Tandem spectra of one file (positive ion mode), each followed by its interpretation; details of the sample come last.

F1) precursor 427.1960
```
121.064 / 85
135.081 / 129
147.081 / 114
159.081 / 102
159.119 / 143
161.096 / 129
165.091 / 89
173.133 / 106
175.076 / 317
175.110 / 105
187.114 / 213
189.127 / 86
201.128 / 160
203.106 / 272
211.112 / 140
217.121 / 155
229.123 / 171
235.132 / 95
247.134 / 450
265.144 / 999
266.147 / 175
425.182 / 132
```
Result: Ion C21H31O9+, likely [M+H]+ of C21H30O9; structure open. Elutes at 100 s.

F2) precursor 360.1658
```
85.029 / 30
97.028 / 17
98.975 / 33
103.054 / 122 = C8H7+
121.062 / 17
127.039 / 23
128.985 / 29
131.049 / 999 = C9H7O+
132.052 / 96
135.069 / 20
145.049 / 17
147.117 / 17
150.091 / 190 = C9H12NO+
163.040 / 76 = C9H7O3+
163.075 / 236 = C10H11O2+
164.078 / 20
189.007 / 19
201.007 / 35
206.120 / 17
219.018 / 89
237.028 / 153
255.041 / 33
```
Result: Likely coniferin, COc1cc(C=CCO)ccc1OC1OC(CO)C(O)C(O)C1O or a close isomer (C16H22O8, [M+NH4]+). Elutes at 111 s.
Candidates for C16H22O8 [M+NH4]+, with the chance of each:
- 0.37 coniferin, COc1cc(C=CCO)ccc1OC1OC(CO)C(O)C(O)C1O
- 0.08 COc1cc(C=CCOC2OC(CO)C(O)C(O)C2O)ccc1O
- 0.55 something else

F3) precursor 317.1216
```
95.049 / 72 = C6H7O+
105.009 / 40
105.034 / 999 = C7H5O+
106.038 / 46
111.081 / 82 = C7H11O+
123.044 / 57 = C7H7O2+
139.076 / 104 = C8H11O2+
149.059 / 190 = C9H9O2+
155.067 / 27
177.054 / 26
315.141 / 141
317.120 / 136 = precursor
```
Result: Ion C12H22NaO8+, likely [M+Na]+ of C12H22O8; structure open. This ion alone may not settle the call. Elutes at 114 s.

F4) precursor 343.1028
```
89.037 / 12
107.048 / 10
117.033 / 39
135.044 / 136 = C8H7O2+
136.049 / 15
145.028 / 119 = C9H5O2+
146.032 / 13
163.039 / 999 = C9H7O3+
164.042 / 59
179.067 / 48
181.050 / 17
307.081 / 11
```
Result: Likely Caffeic acid hexoside, O=C(C=Cc1ccc(O)c(O)c1)OC1OC(CO)C(O)C(O)C1O or a close isomer (C15H18O9, [M+H]+). Likely class: Cinnamic acids and derivatives. Elutes at 114 s.
Candidates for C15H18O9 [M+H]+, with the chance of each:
- 0.47 Caffeic acid hexoside, O=C(C=Cc1ccc(O)c(O)c1)OC1OC(CO)C(O)C(O)C1O
- 0.04 Caffeic acid 3-glucoside, O=C(O)C=Cc1ccc(O)c(OC2OC(CO)C(O)C(O)C2O)c1
- 0.49 something else

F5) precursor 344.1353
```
97.030 / 23
119.047 / 65
127.035 / 30
135.043 / 93
145.028 / 79 = C9H5O2+
147.044 / 999 = C9H7O2+
148.047 / 117
163.039 / 769 = C9H7O3+
164.040 / 75
165.052 / 209
181.051 / 123
181.084 / 43
257.031 / 29
308.153 / 56
326.162 / 57
```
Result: Likely Coumaroyl Hexoside, O=C(C=Cc1ccc(O)cc1)OC1OC(CO)C(O)C(O)C1O or a close isomer (C15H18O8, [M+NH4]+). This scan alone may not settle the call. Elutes at 120 s.
Candidates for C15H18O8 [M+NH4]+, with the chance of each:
- 0.46 Coumaroyl Hexoside, O=C(C=Cc1ccc(O)cc1)OC1OC(CO)C(O)C(O)C1O
- 0.04 O=C(C=Cc1ccccc1O)OC1OC(CO)C(O)C(O)C1O
- 0.03 O=C(C=Cc1ccc(O)cc1)OCC1OC(O)C(O)C(O)C1O
- 0.03 O=C(O)C=Cc1ccc(OC2OC(CO)C(O)C(O)C2O)cc1
- 0.44 something else

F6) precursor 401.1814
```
93.069 / 221 = C7H9+
109.065 / 232 = C7H9O+
119.049 / 158 = C8H7O+
127.075 / 162 = C7H11O2+
135.116 / 198 = C10H15+
137.060 / 995 = C8H9O2+
137.095 / 122 = C9H13O+
147.116 / 276 = C11H15+
155.071 / 226 = C8H11O3+
163.112 / 156 = C11H15O+
173.097 / 243 = C12H13O+
175.112 / 393 = C12H15O+
179.107 / 275 = C11H15O2+
181.125 / 149
183.066 / 185 = C9H11O4+
191.108 / 257
193.123 / 447 = C12H17O2+
202.043 / 241
203.106 / 294 = C13H15O2+
221.119 / 770
239.128 / 999 = C13H19O4+
240.132 / 168
```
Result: Ion C19H29O9+, likely [M+H]+ of C19H28O9; structure open. Elutes at 132 s.

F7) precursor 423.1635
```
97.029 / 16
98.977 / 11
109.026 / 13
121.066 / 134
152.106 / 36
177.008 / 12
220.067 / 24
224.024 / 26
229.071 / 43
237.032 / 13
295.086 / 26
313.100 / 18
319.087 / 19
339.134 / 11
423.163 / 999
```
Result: Ion formula C19H28NaO9+; adduct and structure open. This ion alone may not settle the call. Elutes at 132 s.

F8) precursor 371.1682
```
117.033 / 50 = C8H5O+
145.029 / 301 = C9H5O2+
146.034 / 47
147.044 / 144 = C9H7O2+
149.058 / 79 = C7H10NaO2+
163.040 / 83
177.054 / 449 = C10H9O3+
178.059 / 49
195.138 / 77 = C12H19O2+
201.036 / 103 = C6H10NaO6+
202.038 / 70
203.056 / 96 = C8H11O6+
215.023 / 56
219.015 / 47
237.029 / 75
275.025 / 50
353.157 / 72 = C16H26NaO7+ (loss of H2O)
371.168 / 999 = precursor
```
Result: Ion C16H28NaO8+, likely [M+Na]+ of C16H28O8; structure open. This scan alone may not settle the call. Elutes at 137 s.

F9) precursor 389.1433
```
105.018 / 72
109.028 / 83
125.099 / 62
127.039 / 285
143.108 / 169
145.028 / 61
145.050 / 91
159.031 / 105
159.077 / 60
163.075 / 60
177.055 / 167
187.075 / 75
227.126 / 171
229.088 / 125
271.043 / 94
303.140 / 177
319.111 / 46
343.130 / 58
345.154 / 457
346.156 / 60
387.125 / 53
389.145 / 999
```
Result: By mass alone: 159.077 C6H11N2O3+, 127.039 C6H7O3+, 105.018 C3H5O4+. Elutes at 170 s.

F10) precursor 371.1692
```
98.976 / 78
137.060 / 53 = C8H9O2+
145.029 / 358 = C9H5O2+
147.043 / 112 = C9H7O2+
149.057 / 62 = C7H10NaO2+
153.128 / 37 = C10H17O+
158.995 / 103
163.040 / 57 = C9H7O3+
177.006 / 77
177.055 / 388 = C10H9O3+
178.048 / 40
186.073 / 53
191.106 / 39 = C12H15O2+
195.079 / 125
203.054 / 56 = C8H11O6+
209.107 / 41
219.019 / 46
237.030 / 69
269.111 / 58
285.094 / 44 = C11H18NaO7+ (loss of C5H10O)
369.145 / 45
371.167 / 999 = precursor
```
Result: Ion C16H28NaO8+, likely [M+Na]+ of C16H28O8; structure open. This scan alone may not settle the call. Elutes at 181 s.

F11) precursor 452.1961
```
93.068 / 74
105.069 / 320 = C8H9+
114.037 / 92 = C5H8NS+
115.021 / 91 = C5H7OS+
121.064 / 64 = C8H9O+
122.026 / 97 = C3H8NO2S+
131.085 / 127 = C10H11+
132.013 / 65
133.032 / 90 = C5H9O2S+
133.101 / 999 = C10H13+
134.105 / 158
145.033 / 184
160.044 / 555
161.027 / 210 = C6H9O3S+
162.057 / 72 = C6H12NO2S+
165.074 / 320 = C10H13S+
167.088 / 83 = C10H15S+
178.053 / 233 = C6H12NO3S+
254.121 / 402 = C13H20NO2S+
255.124 / 66
272.132 / 280 = C13H22NO3S+
287.058 / 58
```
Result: Best ion formula, uncertain: C19H34NO9S+. Elutes at 184 s.

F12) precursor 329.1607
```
81.070 / 63 = C6H9+
91.054 / 32
107.047 / 45
107.085 / 70 = C8H11+
111.043 / 152
121.100 / 241
123.116 / 59
125.059 / 116 = C7H9O2+
135.117 / 52 = C10H15+
139.110 / 52
145.053 / 44
149.060 / 98 = C9H9O2+
149.097 / 174 = C10H13O+
150.099 / 37
151.110 / 45
163.033 / 45
166.082 / 35
167.107 / 999 = C10H15O2+
168.111 / 55
177.053 / 45
273.028 / 55
329.159 / 42 = precursor
```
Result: Best ion formula, uncertain: C16H25O7+. This ion alone may not settle the call. Elutes at 185 s.

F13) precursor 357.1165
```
109.029 / 18
117.034 / 90 = C8H5O+
135.070 / 25
145.028 / 602 = C9H5O2+
146.032 / 69
149.060 / 84 = C9H9O2+
150.091 / 122
158.996 / 21
167.034 / 17
177.055 / 999 = C10H9O3+
178.058 / 109
179.061 / 17
243.048 / 76
245.065 / 66 = C10H13O7+
271.043 / 24
287.038 / 292 = C9H12NaO9+ (loss of C5H10)
289.053 / 418 = C9H14NaO9+ (loss of C5H8)
290.058 / 28
313.128 / 43
321.096 / 27
340.180 / 18
357.115 / 195 = precursor
```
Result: Best ion formula, uncertain: C14H22NaO9+. This ion alone may not settle the call. Elutes at 189 s.

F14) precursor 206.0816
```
91.054 / 326 = C7H7+
103.054 / 532 = C8H7+
105.046 / 68
105.071 / 158
117.071 / 126
118.065 / 297 = C8H8N+ (loss of C3H4O3)
119.060 / 79
119.089 / 121
120.080 / 999 = C8H10N+ (loss of C3H2O3)
121.085 / 81
128.049 / 143 = C9H6N+ (loss of C2H6O3)
129.070 / 140 = C10H9+ (loss of CH3NO3)
130.067 / 348
131.085 / 166 = C10H11+ (loss of CHNO3)
132.082 / 69
143.081 / 76
144.088 / 95
145.064 / 89
145.099 / 136
146.062 / 276
159.114 / 95
170.063 / 93
```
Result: Ion C11H12NO3+, likely [M+H]+ of C11H11NO3; structure open. Elutes at 195 s.

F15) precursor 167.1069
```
77.039 / 137 = C6H5+ (loss of C4H10O2)
79.055 / 262 = C6H7+ (loss of C4H8O2)
80.059 / 47
81.069 / 141 = C6H9+ (loss of C4H6O2)
91.054 / 693 = C7H7+ (loss of C3H8O2)
92.056 / 57
93.070 / 999 = C7H9+ (loss of C3H6O2)
94.073 / 77
95.049 / 443 = C6H7O+ (loss of C4H8O)
95.086 / 45 = C7H11+ (loss of C3H4O2)
96.054 / 40
103.053 / 147 = C8H7+ (loss of C2H8O2)
105.045 / 745
105.069 / 543 = C8H9+ (loss of C2H6O2)
106.048 / 53
106.076 / 89
107.085 / 57 = C8H11+ (loss of C2H4O2)
111.081 / 245 = C7H11O+ (loss of C3H4O)
112.082 / 35
119.086 / 152 = C9H11+ (loss of CH4O2)
121.101 / 503 = C9H13+ (loss of CH2O2)
133.076 / 105
```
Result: Ion C10H15O2+, likely [M+H]+ of C10H14O2; structure open. Elutes at 210 s.
Candidates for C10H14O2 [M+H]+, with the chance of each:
- 0.09 Mintlactone, CC1=C2CCC(C)CC2OC1=O
- 0.05 Rotundifolone, CC(C)=C1CCC2(C)OC2C1=O
- 0.86 something else

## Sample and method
Source given for the study: food metagenome
Acquired on: maXis
Preparation in this study: Standard ethanol extraction; C18 reversed-phase UHPLC; Bruker maXis Impact QTOF, positive polarity data-dependent LC-MS/MS.
Sample: method: dilution 1x; extract: ethanol
Title: GFOP - Food - Plate16 fruit/veg
Keywords: Global FoodOmics, GFOP, food, fruit, vegetable, metabolome
